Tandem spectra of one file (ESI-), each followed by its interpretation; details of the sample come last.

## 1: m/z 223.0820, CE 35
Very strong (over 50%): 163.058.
Ion formula probably C8H15O7-. Much of the strong signal is not assigned to this ion. The spectrum may be mixed. RT 8.6 min.

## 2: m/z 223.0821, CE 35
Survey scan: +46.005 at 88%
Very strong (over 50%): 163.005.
Ion formula probably C8H15O7-. A better scan would help confirm this. Much of the strong signal is not assigned to this ion. RT 8.7 min.

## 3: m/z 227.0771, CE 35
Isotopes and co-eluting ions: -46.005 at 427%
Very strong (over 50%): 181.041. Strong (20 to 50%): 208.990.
Ion formula probably C7H15O8-. This ion alone may not settle the call. Much of the strong signal is not assigned to this ion. RT 8.7 min.

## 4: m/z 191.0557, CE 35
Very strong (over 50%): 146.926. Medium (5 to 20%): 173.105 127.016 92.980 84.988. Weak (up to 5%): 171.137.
Ion formula probably C7H11O6-. A better scan would help confirm this. Much of the strong signal is not assigned to this ion. The spectrum may be mixed. RT 8.7 min.

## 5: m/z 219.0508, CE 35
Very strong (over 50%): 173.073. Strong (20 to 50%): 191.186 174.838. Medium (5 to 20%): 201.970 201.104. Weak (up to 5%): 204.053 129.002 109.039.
Ion formula probably C8H11O7-. Much of the strong signal is not assigned to this ion. RT 8.9 min.

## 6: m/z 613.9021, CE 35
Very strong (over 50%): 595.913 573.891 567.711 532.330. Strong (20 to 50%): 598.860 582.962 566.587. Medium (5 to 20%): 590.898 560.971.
Likely inorganic or metal-containing ion. RT 9.0 min.

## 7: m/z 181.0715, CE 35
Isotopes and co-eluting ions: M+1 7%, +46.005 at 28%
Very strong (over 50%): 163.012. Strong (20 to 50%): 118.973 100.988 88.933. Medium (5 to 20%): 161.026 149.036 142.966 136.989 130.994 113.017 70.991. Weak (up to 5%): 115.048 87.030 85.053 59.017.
Ion formula probably C6H13O6-. Much of the strong signal is not assigned to this ion. RT 9.1 min.

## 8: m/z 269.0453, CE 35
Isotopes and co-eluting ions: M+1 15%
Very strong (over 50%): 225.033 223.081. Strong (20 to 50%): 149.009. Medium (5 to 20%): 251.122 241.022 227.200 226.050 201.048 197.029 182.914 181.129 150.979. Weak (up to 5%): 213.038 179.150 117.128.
Ion formula probably C15H9O5-. Much of the strong signal is not assigned to this ion. RT 9.2 min.

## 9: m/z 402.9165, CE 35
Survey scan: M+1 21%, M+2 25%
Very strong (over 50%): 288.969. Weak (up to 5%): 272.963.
Likely inorganic or metal-containing ion. A better scan would help confirm this. RT 9.3 min.

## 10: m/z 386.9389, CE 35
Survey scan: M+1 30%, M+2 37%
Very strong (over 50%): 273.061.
Likely inorganic or metal-containing ion. A better scan would help confirm this. RT 9.3 min.

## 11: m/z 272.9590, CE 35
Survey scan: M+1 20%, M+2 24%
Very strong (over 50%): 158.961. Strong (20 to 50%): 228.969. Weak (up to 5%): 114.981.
Likely inorganic or metal-containing ion. RT 9.3 min.

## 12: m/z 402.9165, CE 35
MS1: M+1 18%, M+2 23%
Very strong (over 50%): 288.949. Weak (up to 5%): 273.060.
Likely inorganic or metal-containing ion. A better scan would help confirm this. RT 9.3 min.

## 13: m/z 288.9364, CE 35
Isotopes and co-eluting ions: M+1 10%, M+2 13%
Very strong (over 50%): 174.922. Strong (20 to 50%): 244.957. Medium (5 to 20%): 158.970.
Likely inorganic or metal-containing ion. A better scan would help confirm this. RT 9.3 min.

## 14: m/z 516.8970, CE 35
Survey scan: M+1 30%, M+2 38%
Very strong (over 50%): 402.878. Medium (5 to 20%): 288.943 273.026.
Likely inorganic or metal-containing ion. A better scan would help confirm this. RT 9.3 min.

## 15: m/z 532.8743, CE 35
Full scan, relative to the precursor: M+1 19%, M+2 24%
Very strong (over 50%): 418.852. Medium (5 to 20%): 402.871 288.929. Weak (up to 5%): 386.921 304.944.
Likely inorganic or metal-containing ion. RT 9.3 min.

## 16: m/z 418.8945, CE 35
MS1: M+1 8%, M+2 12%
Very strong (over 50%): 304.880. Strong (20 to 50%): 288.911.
Likely inorganic or metal-containing ion. RT 9.4 min.

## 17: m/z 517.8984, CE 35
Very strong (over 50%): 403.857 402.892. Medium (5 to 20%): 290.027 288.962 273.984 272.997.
Likely inorganic or metal-containing ion. RT 9.4 min.

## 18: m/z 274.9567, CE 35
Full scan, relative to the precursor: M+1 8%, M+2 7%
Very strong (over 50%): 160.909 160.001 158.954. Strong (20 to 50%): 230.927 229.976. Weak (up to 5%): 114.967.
Likely inorganic or metal-containing ion. RT 9.5 min.

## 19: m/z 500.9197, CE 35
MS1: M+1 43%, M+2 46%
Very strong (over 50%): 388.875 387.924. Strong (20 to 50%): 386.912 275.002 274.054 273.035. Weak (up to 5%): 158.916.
Likely inorganic or metal-containing ion. RT 9.5 min.

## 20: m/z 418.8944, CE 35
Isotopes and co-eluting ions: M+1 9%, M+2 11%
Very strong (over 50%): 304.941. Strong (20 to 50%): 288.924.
Likely inorganic or metal-containing ion. RT 9.5 min.

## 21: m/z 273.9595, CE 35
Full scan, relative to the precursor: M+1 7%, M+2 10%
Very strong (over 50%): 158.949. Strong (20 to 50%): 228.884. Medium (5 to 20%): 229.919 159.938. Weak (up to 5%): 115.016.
Likely inorganic or metal-containing ion. RT 9.5 min.

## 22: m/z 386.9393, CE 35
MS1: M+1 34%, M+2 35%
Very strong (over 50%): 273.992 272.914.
Likely inorganic or metal-containing ion. A better scan would help confirm this. RT 9.6 min.

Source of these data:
Listed for the study as a whole: Petroselinum crispum, blank sample
MS platform: LTQ-FT (Thermo Fisher Scientific)
Sample: cultivar: Paramount; tissue: shoot; organism: Petroselinum crispum
Study: LC-MS analysis of parsley
